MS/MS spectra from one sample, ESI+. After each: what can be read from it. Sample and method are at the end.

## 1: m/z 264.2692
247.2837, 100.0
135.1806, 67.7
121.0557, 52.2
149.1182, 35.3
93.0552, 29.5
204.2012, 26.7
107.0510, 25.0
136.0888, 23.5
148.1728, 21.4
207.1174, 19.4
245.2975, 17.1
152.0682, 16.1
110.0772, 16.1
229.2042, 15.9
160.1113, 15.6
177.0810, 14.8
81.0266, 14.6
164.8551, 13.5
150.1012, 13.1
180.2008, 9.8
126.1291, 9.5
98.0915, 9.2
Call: Ion formula probably C18H34N+. This ion alone may not settle the call. Some main peaks are unassigned, so the spectrum may be mixed. Observed at 1529 s.

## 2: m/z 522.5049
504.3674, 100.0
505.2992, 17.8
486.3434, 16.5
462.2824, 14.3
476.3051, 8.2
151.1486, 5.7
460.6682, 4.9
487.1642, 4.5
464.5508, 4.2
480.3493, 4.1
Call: Ion formula probably C37H64N+. A better scan would help confirm this. Observed at 1568 s.

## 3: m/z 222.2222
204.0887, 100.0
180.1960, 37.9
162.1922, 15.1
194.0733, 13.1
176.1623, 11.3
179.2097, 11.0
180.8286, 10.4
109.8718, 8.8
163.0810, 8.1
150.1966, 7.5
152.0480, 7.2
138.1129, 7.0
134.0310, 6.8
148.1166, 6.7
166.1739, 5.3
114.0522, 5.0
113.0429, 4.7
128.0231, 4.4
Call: Ion formula probably C15H28N+. Some main peaks are unassigned, so the spectrum may be mixed. Observed at 1773 s.

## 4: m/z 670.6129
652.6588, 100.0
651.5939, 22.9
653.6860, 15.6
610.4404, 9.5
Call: Composition C42H81NNaO3+; not identified further. This ion alone may not settle the call. Observed at 1481 s.

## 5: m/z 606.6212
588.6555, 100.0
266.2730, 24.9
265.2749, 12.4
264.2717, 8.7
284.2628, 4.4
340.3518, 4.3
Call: Ion formula probably C40H80NO2+. A better scan would help confirm this. Some main peaks are unassigned, so the spectrum may be mixed. Observed at 1480 s.

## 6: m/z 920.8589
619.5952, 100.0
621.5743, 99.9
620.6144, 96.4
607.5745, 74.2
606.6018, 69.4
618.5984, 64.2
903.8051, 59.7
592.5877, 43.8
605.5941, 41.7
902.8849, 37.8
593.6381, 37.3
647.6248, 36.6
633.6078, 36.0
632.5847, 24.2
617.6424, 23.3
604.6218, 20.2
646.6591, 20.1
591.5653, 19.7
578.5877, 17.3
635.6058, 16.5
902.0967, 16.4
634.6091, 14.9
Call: Ion formula probably C58H112NO6+. What was isolated is the M+2 isotope of that ion. Observed at 1733 s.

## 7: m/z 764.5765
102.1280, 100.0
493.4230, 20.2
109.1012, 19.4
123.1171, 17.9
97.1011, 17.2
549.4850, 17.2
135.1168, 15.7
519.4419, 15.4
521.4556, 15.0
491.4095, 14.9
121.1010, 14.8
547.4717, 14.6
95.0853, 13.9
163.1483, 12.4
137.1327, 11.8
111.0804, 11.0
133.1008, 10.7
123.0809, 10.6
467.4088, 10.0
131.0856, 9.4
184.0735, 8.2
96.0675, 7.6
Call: Low-mass fragments fit 163.1483 C12H19+, 137.1327 C10H17+, 135.1168 C10H15+, 131.0856 C10H11+, 123.1171 C9H15+, 123.0809 C8H11O+, 109.1012 C8H13+, 102.1280 C6H16N+, 97.1011 C7H13+, 95.0853 C7H11+. Observed at 1577 s.

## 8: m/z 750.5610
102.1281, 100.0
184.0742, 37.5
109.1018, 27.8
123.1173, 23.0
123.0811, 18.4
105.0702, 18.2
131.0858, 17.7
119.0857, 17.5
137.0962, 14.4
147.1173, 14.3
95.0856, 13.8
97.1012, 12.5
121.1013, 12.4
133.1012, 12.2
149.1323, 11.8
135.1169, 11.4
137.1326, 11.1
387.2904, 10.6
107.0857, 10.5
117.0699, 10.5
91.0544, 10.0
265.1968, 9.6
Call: Low-mass fragments fit 147.1173 C11H15+, 137.1326 C10H17+, 135.1169 C10H15+, 133.1012 C10H13+, 131.0858 C10H11+, 123.1173 C9H15+, 123.0811 C8H11O+, 121.1013 C9H13+, 119.0857 C9H11+, 117.0699 C9H9+, 109.1018 C8H13+, 107.0857 C8H11+, 105.0702 C8H9+, 102.1281 C6H16N+, 97.1012 C7H13+, 95.0856 C7H11+, 91.0544 C7H7+. Observed at 1490 s.

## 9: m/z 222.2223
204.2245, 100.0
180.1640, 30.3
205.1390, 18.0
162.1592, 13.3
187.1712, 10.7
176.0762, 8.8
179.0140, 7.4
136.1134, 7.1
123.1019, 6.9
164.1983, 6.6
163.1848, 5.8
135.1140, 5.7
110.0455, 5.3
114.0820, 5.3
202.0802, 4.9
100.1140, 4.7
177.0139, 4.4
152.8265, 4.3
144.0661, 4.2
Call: Ion formula probably C15H28N+. Some main peaks are unassigned, so the spectrum may be mixed. Observed at 1565 s.

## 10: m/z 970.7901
649.5436, 100.0 C40H73O6+
952.9592, 19.9
647.5282, 17.5 C40H71O6+
951.9267, 16.7
259.2138, 5.9
953.9633, 5.1
650.2422, 4.5
Call: Ion formula probably C63H104NO6+. Observed at 1746 s.

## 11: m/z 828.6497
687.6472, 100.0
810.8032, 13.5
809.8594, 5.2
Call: A weak lead: PE 42:2, C47H90NO8P, [M+H]+. Observed at 1473 s.

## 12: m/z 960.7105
173.1330, 100.0 C13H17+
259.2428, 60.4 C19H31+
177.1643, 59.1 C13H21+
189.1645, 25.9 C14H21+
639.4423, 24.1 C43H59O4+
643.4725, 17.6 C43H63O4+
255.2113, 16.9 C19H27+
439.2374, 13.1 C26H33NO5+•
135.1170, 10.5 C10H15+
691.5239, 8.8
185.1336, 7.6 C14H17+
131.0862, 7.5 C10H11+
109.1017, 6.2 C8H13+
673.5115, 5.7
942.8994, 5.5
97.1016, 5.4 C7H13+
121.1021, 5.0 C9H13+
255.0205, 5.0
95.0862, 5.0 C7H11+
123.0814, 4.5 C8H11O+
357.2449, 4.2 C23H33O3+
477.2919, 4.2
Call: Ion formula probably C63H94NO6+. Observed at 1580 s.

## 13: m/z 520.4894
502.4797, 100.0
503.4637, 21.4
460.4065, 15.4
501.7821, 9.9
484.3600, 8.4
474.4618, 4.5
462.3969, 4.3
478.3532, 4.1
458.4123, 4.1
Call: Mass differences fit NH3 to 503.4637, H2O to 502.4797. Observed at 1585 s.

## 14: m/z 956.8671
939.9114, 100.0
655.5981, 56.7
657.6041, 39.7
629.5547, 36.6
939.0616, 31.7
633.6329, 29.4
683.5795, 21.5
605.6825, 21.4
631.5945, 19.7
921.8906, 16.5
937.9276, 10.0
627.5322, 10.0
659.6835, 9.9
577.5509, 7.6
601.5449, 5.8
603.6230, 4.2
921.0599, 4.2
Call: Composition C61H114NO6+; not identified further. Observed at 1726 s.

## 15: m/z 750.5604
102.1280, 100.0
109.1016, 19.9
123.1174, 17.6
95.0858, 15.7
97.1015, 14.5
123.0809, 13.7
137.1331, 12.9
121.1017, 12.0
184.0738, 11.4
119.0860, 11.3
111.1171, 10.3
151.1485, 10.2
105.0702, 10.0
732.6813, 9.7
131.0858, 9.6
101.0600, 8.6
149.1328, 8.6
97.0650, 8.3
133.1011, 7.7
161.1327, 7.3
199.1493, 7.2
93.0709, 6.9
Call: Low-mass fragments fit 161.1327 C12H17+, 151.1485 C11H19+, 149.1328 C11H17+, 137.1331 C10H17+, 133.1011 C10H13+, 131.0858 C10H11+, 123.1174 C9H15+, 123.0809 C8H11O+, 121.1017 C9H13+, 119.0860 C9H11+, 111.1171 C8H15+, 109.1016 C8H13+, 105.0702 C8H9+, 102.1280 C6H16N+, 101.0600 C5H9O2+, 97.1015 C7H13+, 97.0650 C6H9O+, 95.0858 C7H11+, 93.0709 C7H9+. Observed at 1559 s.

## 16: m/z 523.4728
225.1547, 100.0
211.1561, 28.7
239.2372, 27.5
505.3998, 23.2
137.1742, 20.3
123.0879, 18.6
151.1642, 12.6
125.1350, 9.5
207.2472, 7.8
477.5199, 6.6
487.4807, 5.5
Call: Composition C33H63O4+; not identified further. A better scan would help confirm this. Some main peaks are unassigned, so the spectrum may be mixed. Observed at 1666 s.

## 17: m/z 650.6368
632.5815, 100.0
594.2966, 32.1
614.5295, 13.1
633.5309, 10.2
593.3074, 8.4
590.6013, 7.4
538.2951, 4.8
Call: Ion formula probably C42H82NO3+. What was isolated is the M+2 isotope of that ion. Observed at 1479 s.

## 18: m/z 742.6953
724.7435, 100.0
109.1016, 79.2 C8H13+
123.1173, 57.0 C9H15+
137.1330, 47.4 C10H17+
111.1172, 46.1 C8H15+
123.0810, 43.8 C8H11O+
95.0858, 36.5 C7H11+
102.1280, 33.8
97.1015, 33.4 C7H13+
723.7528, 30.8
163.1494, 26.5 C12H19+
121.1019, 26.3 C9H13+
97.0654, 23.0 C6H9O+
682.6851, 22.8
151.1486, 20.8 C11H19+
149.1334, 19.7 C11H17+
139.1128, 19.2 C9H15O+
137.0970, 18.6 C9H13O+
107.0863, 17.1 C8H11+
700.7433, 17.1
161.1334, 17.0 C12H17+
125.0968, 16.4 C8H13O+
Call: Ion formula probably C45H92NO6+. A better scan would help confirm this. Observed at 1594 s.

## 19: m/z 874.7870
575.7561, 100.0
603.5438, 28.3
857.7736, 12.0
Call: Ion formula probably C55H104NO6+. Observed at 1662 s.

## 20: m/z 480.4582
480.4580, 100.0 precursor
109.1014, 0.6 C8H13+
123.1174, 0.5 C9H15+
111.1173, 0.5 C8H15+
Call: Ion formula probably C34H58N+. Observed at 1540 s.

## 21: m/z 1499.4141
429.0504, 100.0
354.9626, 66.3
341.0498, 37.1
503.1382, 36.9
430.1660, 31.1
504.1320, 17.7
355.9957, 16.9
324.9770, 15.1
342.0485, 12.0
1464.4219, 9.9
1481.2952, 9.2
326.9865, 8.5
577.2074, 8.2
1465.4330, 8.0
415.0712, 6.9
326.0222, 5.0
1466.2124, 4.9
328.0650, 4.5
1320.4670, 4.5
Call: Likely siloxane background ion. A better scan would help confirm this. Observed at 1619 s.

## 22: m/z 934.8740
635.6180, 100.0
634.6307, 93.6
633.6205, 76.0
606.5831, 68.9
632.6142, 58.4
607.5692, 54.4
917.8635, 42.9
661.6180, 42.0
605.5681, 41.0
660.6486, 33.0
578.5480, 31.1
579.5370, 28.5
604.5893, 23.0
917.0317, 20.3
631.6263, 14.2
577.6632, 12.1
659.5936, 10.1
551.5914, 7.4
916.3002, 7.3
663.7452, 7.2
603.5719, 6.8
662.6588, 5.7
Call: Ion formula probably C59H114NO6+. What was isolated is the M+2 isotope of that ion. Observed at 1745 s.

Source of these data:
Organism: Homo sapiens
Instrument: LTQ Orbitrap Velos
Treatment: SARS-CoV-2 infection (USA-WA1/2020)
Time: 24 h
Strain: HEK293T-ACE2
Material: cells
Study: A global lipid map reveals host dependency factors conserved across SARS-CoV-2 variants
